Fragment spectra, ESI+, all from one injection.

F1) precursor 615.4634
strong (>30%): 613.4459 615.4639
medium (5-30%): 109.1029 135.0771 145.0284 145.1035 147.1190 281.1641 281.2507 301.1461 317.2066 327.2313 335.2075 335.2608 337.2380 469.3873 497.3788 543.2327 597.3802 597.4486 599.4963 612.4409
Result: Precursor loses H2O to 597.4486. RT = 750 s

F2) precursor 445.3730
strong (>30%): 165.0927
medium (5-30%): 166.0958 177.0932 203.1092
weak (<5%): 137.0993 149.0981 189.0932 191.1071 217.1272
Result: Tentative formulas, best first: C26H53O3S+, score 0.08. RT = 676 s

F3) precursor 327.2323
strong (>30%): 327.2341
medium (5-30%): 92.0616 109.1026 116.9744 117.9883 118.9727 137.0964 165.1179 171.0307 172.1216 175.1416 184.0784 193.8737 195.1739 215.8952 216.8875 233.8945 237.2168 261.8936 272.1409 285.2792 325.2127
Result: Ion formula probably C22H31O2+. RT = 780 s

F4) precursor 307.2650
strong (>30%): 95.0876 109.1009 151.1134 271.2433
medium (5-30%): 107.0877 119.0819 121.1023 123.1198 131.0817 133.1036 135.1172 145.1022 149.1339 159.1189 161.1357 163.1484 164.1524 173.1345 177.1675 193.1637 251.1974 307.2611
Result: Ion formula probably C20H35O2+. Some main peaks are unassigned, so the spectrum may be mixed. RT = 726 s

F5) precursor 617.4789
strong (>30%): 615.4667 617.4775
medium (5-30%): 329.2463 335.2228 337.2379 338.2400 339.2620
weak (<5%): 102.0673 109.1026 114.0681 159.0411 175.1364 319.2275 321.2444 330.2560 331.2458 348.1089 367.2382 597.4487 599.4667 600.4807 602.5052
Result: Ion formula probably C36H66NaO6+. This scan alone may not settle the call. RT = 793 s

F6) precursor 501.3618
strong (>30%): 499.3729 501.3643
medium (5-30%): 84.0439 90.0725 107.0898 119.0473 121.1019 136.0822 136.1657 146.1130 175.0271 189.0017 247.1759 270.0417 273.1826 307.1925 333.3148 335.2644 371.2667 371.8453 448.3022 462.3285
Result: Low-mass fragments fit 121.1019 C9H13+, 84.0439 C4H6NO+. Possible markers: 84.0439 (glutamate or glutamine fragment). RT = 679 s

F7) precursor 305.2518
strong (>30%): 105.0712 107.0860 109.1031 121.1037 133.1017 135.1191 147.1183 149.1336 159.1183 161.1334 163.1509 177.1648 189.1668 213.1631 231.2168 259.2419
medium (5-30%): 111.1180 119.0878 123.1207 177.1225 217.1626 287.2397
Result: Precursor loses H2O to 287.2397. RT = 716 s

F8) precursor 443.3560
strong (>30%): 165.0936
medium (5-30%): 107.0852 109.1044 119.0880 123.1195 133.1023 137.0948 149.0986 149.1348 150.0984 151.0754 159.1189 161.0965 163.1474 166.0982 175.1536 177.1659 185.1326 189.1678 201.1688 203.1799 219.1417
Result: Low-mass fragments fit 107.0852 C8H11+. Tentative formulas, best first: C26H51O3S+, score 0.13. RT = 659 s

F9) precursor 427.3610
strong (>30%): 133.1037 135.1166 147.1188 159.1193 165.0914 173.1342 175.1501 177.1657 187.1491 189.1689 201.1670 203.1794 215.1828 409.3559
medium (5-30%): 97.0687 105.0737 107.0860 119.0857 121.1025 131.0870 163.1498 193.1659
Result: Low-mass fragments fit 135.1166 C10H15+, 119.0857 C9H11+, 107.0860 C8H11+. RT = 727 s

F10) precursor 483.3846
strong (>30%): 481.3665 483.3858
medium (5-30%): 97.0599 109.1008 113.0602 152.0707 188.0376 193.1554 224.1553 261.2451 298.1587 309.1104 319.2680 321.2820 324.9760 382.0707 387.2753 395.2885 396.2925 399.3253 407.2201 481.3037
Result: Low-mass fragments fit 113.0602 C6H9O2+, 109.1008 C8H13+. RT = 710 s

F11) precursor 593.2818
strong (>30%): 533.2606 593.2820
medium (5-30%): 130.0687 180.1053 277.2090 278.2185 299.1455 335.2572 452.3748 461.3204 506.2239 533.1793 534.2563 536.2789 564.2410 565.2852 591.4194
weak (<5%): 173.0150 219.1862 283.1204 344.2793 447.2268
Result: Precursor loses CO to 565.2852, C2H4O2 to 533.2606, C6H10O4 to 447.2268. RT = 738 s

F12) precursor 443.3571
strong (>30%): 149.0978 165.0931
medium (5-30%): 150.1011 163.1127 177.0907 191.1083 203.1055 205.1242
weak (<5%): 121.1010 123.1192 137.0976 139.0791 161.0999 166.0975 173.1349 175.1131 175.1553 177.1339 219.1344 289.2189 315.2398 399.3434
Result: Tentative formulas, best first: C26H51O3S+, score 0.10. RT = 729 s

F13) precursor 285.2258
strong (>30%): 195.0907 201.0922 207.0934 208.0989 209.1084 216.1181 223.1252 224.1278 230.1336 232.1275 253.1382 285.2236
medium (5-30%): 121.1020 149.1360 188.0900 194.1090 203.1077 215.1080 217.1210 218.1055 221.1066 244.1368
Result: Not annotated. RT = 672 s

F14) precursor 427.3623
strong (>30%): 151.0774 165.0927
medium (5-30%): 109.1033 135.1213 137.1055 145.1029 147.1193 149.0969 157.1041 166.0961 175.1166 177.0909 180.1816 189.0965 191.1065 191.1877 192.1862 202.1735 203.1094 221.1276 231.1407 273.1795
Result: Low-mass fragments fit 149.0969 C10H13O+. RT = 659 s

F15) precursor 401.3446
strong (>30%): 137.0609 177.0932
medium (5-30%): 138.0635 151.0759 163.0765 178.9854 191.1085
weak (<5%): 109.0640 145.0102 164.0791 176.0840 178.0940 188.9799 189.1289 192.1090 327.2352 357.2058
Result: Ion formula probably C27H45O2+. This scan alone may not settle the call. RT = 743 s

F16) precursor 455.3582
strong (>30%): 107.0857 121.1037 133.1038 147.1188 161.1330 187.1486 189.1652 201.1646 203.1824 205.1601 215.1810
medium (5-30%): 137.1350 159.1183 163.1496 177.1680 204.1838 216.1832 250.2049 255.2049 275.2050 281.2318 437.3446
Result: Precursor loses H2O to 437.3446. Low-mass fragments fit 161.1330 C12H17+, 107.0857 C8H11+. RT = 725 s

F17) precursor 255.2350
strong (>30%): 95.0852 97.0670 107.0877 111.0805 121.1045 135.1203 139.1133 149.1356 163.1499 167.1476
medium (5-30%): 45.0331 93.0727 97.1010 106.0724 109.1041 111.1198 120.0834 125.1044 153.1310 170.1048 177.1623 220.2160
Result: Low-mass fragments fit 45.0331 C2H5O+. RT = 691 s

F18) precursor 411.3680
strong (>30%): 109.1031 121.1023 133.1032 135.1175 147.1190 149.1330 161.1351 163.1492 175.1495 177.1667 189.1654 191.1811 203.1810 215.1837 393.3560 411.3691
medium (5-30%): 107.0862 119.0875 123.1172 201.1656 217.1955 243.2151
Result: Precursor loses H2O to 393.3560. Low-mass fragments fit 149.1330 C11H17+, 135.1175 C10H15+, 123.1172 C9H15+, 107.0862 C8H11+. RT = 716 s

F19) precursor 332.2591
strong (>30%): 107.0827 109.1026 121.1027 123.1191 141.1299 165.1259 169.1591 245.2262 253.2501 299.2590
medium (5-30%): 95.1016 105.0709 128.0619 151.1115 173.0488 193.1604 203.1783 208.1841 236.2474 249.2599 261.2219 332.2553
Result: Ion formula probably C21H34NO2+. Some main peaks are unassigned, so the spectrum may be mixed. RT = 744 s

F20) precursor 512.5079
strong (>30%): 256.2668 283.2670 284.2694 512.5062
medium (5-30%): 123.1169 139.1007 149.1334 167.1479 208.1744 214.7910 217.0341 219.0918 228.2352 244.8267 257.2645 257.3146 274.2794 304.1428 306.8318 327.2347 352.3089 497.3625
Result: Ion formula probably C32H66NO3+. This scan alone may not settle the call. Some main peaks are unassigned, so the spectrum may be mixed. RT = 776 s

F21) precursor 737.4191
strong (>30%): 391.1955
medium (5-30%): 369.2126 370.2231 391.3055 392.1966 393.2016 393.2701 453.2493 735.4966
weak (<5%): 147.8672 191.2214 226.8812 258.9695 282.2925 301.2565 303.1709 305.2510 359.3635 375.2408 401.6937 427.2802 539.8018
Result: No confident match or formula. RT = 689 s

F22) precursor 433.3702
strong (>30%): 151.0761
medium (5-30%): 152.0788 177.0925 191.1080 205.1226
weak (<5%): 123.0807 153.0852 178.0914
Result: Likely formula C28H48O3 ([M+H]+, ion C28H49O3+). This scan alone may not settle the call. (p = 0.72). RT = 775 s.
Annotated peaks: 205.1226 C13H17O2+ | 151.0761 C9H11O2+
Possible structures for C28H48O3 [M+H]+ (probability): 13'-Hydroxy-gamma-tocopherol, Cc1c(O)cc2c(c1C)OC(C)(CCCC(C)CCCC(C)CCCC(C)CO)CC2 (0.17) | something else (0.83)

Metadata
The study covers: Homo sapiens, Rattus norvegicus
Acquired on: maXis
Preparation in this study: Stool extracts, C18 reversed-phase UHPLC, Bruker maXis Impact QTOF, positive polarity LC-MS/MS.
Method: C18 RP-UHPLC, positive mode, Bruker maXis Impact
Material: stool
Dataset: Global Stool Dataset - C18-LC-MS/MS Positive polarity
